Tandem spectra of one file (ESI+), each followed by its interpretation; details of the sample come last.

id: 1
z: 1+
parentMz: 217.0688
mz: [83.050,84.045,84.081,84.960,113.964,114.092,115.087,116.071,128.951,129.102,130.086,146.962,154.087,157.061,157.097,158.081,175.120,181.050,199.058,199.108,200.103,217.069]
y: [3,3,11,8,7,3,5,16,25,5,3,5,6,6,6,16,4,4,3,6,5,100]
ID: Neutral losses: H2O to 199.058. Small ions: 157.061 C6H9N2O3+, 84.045 C4H6NO+. No formula scored well. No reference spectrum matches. Observed at 31 s.

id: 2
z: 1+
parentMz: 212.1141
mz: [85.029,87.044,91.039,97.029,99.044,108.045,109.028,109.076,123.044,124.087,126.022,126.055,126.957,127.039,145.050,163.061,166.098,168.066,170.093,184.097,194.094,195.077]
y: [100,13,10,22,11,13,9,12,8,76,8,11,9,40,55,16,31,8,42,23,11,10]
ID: Tentatively Methyl beta-galactoside, COC1OC(CO)C(O)C(O)C1O or a related isomer (C7H14O6, [M+NH4]+). This scan alone may not settle the call. Observed at 31 s.
Possible structures for C7H14O6 [M+NH4]+ (probability): Methyl beta-galactoside, COC1OC(CO)C(O)C(O)C1O, p=0.54; something else, p=0.46

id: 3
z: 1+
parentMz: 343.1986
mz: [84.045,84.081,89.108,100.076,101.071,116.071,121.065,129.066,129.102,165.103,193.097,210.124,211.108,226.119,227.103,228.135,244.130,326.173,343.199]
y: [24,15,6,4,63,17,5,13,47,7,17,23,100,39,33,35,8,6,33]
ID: Tentatively Val-Gln-Pro, CC(C)C(N)C(=O)NC(CCC(N)=O)C(=O)N1CCCC1C(=O)O or a related isomer (C15H26N4O5, [M+H]+). Observed at 39 s.
Possible structures for C15H26N4O5 [M+H]+ (probability): Val-Gln-Pro, CC(C)C(N)C(=O)NC(CCC(N)=O)C(=O)N1CCCC1C(=O)O, p=0.56; something else, p=0.44

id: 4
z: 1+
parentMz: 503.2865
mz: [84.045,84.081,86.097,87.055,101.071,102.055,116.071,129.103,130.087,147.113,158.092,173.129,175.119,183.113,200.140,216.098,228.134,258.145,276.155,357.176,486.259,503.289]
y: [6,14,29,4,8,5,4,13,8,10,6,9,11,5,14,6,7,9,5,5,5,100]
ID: Neutral losses: NH3 to 486.259. Small ions: 173.129 C8H17N2O2+, 147.113 C6H15N2O2+, 129.103 C6H13N2O+, 86.097 C5H12N+, 84.081 C5H10N+. Ranked ion formulas (unconfirmed): C26H39N4O6+ 0.56. Top candidate: [M+H]+ of C26H38N4O6. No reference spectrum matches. Observed at 36 s.

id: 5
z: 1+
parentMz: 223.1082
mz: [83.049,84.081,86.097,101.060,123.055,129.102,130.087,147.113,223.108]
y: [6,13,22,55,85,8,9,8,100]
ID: [M]+ of C11H15N2O3; best candidate, uncertain: 5-(3-carbamoylpyridin-1-ium-1-yl)pentanoic acid, NC(=O)c1ccc[n+](CCCCC(=O)O)c1. Observed at 35 s.
Possible structures for C11H15N2O3 [M]+ (probability): 5-(3-carbamoylpyridin-1-ium-1-yl)pentanoic acid, NC(=O)c1ccc[n+](CCCCC(=O)O)c1, p=0.51; 1-[5-(hydroxymethyl)oxolan-2-yl]pyridin-1-ium-3-carboxamide, NC(=O)c1ccc[n+](C2CCC(CO)O2)c1, p=0.04; something else, p=0.45

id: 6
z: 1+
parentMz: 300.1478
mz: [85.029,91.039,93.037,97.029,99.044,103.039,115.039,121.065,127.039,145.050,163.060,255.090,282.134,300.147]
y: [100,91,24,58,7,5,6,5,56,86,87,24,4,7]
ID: Neutral losses: C2H7N to 255.090. Fragment formulas: 91.039 C3H7O3+, 85.029 C4H5O2+. Tentative composition C11H26NO6S+. Observed at 39 s.

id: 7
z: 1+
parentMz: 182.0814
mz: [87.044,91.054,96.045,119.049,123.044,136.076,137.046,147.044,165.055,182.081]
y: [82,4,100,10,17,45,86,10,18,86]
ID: Neutral losses: NH3 to 165.055, CH2O2 to 136.076. [M+H]+ of C9H11NO3; best candidate, uncertain: Tyrosine, NC(Cc1ccc(O)cc1)C(=O)O. Observed at 36 s.
Possible structures for C9H11NO3 [M+H]+ (probability): Tyrosine, NC(Cc1ccc(O)cc1)C(=O)O, p=0.64; something else, p=0.36

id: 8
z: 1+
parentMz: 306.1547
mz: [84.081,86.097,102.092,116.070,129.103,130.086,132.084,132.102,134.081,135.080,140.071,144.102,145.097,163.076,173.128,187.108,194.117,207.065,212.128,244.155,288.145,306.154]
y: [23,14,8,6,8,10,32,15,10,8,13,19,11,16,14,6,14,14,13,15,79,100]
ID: Neutral losses: H2O to 288.145, C6H10O5 to 144.102. A weak lead: CAR 6:1;O3, C13H23NO7, [M+H]+. This scan alone may not settle the call. Observed at 39 s.

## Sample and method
Organism or sample type: Mus musculus
Instrument: Q Exactive
Preparation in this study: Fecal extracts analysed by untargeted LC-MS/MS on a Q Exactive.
This injection: medium: normal chow diet; material: feces; treatment: BSH active (BSH+)
Data set: BSH diet mouse fecal QE
Repository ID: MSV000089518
